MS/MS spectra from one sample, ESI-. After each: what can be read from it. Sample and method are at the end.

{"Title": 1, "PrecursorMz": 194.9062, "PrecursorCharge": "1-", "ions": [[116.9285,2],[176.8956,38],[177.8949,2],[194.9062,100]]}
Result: Likely inorganic or metal-containing ion. (p = 0.80). RT 163 s. CE 30.

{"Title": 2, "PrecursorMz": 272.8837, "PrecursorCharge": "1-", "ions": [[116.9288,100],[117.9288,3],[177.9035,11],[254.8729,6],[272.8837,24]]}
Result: Likely inorganic or metal-containing ion. (p = 0.80). RT 161 s. CE 30.

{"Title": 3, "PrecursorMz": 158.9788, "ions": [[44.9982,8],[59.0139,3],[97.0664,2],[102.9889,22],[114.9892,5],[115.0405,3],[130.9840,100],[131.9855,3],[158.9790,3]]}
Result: Likely magnesium adduct ion: MgC3H3O6-. (p = 0.86). RT 165 s. CE 30.

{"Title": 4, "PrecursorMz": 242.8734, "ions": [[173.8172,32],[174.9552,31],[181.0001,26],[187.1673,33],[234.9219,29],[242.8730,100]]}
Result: Likely inorganic or metal-containing ion. (p = 0.65). RT 167 s. CE 30.

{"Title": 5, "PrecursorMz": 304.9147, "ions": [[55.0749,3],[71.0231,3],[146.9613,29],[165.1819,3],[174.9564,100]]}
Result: Likely inorganic or metal-containing ion. (p = 0.65). RT 163 s. CE 30.

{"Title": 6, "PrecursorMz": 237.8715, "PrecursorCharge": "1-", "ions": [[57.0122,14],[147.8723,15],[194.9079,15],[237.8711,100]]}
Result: Likely inorganic or metal-containing ion. This scan alone may not settle the call. (p = 0.78). RT 161 s. CE 30.

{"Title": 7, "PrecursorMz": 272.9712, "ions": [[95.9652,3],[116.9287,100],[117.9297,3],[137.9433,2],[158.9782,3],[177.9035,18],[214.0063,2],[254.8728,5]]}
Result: Likely inorganic or metal-containing ion. (p = 0.80) The spectrum may be mixed. RT 166 s. CE 30.

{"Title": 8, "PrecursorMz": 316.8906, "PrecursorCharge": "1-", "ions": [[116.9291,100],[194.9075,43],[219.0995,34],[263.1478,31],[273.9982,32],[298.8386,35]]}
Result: Likely inorganic or metal-containing ion. (p = 0.80). RT 162 s. CE 30.

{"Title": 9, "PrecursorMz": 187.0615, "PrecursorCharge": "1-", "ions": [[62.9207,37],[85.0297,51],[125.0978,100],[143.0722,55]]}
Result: Ion formula C8H11O5-; adduct and structure open. RT 162 s. CE 30.

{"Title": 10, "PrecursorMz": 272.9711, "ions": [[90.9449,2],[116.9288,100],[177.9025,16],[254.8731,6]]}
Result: Likely inorganic or metal-containing ion. (p = 0.80) The spectrum may be mixed. RT 162 s. CE 30.

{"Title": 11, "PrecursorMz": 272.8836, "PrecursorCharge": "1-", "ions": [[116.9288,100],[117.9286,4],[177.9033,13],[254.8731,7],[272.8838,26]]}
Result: Likely inorganic or metal-containing ion. (p = 0.80). RT 165 s. CE 30.

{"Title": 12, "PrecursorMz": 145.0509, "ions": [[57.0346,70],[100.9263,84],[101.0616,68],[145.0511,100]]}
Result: Ion formula C6H9O4-; adduct and structure open. (p = 0.98). RT 165 s. CE 30.
Peak assignments: 145.0511 C6H9O4- (precursor) | 101.0616 C5H9O2- (loss of CO2) | 57.0346 C3H5O- (loss of C3H4O3)

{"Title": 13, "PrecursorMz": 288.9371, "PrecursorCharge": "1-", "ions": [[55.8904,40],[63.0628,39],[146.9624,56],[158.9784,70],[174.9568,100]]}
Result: Likely inorganic or metal-containing ion. (p = 0.65). RT 163 s. CE 30.

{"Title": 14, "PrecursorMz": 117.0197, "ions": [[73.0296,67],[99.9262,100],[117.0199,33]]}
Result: Likely Succinic acid, O=C(O)CCC(=O)O (C4H6O4, [M-H]-). The spectrum may be mixed. RT 164 s. CE 30.

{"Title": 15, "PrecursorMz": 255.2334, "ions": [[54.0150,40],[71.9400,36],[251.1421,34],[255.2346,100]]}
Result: Tentative composition C16H31O2-. Some main peaks are unassigned, so the spectrum may be mixed. The spectrum may be mixed. RT 164 s. CE 30.

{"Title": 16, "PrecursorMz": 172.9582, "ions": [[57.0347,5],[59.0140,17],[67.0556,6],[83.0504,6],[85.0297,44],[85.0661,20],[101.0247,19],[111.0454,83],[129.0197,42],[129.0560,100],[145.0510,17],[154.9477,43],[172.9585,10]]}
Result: Precursor loses H2O to 154.9477. The spectrum may be mixed. RT 161 s. CE 30.

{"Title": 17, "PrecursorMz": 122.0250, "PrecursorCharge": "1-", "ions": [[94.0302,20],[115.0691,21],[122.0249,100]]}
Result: Ion formula C6H4NO2-; adduct and structure open. This scan alone may not settle the call. RT 164 s. CE 30.

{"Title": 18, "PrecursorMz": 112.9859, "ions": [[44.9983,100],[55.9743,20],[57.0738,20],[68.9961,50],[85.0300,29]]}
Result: C2F3O2-; most likely C2HF3O2 as [M-H]-. No structure assigned. Some main peaks are unassigned, so the spectrum may be mixed. RT 164 s. CE 30.

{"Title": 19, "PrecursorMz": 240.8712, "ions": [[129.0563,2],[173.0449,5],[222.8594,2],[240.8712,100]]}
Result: Likely inorganic or metal-containing ion. This scan alone may not settle the call. (p = 0.78). RT 164 s. CE 30.

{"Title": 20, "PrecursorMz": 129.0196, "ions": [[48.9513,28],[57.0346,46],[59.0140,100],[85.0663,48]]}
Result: C5H5O4-; most likely C5H6O4 as [M-H]-. No structure assigned. (p = 0.71) The spectrum may be mixed. RT 161 s. CE 30.
Peak assignments: 59.0140 C2H3O2- (loss of C3H2O2) | 57.0346 C3H5O- (loss of C2O3)

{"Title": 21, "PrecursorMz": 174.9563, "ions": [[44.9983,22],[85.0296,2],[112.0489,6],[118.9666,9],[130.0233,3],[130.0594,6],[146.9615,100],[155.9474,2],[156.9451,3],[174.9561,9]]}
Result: Likely inorganic or metal-containing ion. This scan alone may not settle the call. (p = 0.78). RT 163 s. CE 30.

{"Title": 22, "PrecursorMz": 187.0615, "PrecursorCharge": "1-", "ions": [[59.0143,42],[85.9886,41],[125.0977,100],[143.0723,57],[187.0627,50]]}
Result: C8H11O5-; most likely C8H12O5 as [M-H]-. No structure assigned. RT 167 s. CE 30.

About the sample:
Instrument: Thermo Orbitrap Exploris 120
Group: psychrophile
Treatment: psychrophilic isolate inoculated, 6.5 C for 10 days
Strain: isolate B61
Method: negative ion mode
Material: sterilized milk culture
Run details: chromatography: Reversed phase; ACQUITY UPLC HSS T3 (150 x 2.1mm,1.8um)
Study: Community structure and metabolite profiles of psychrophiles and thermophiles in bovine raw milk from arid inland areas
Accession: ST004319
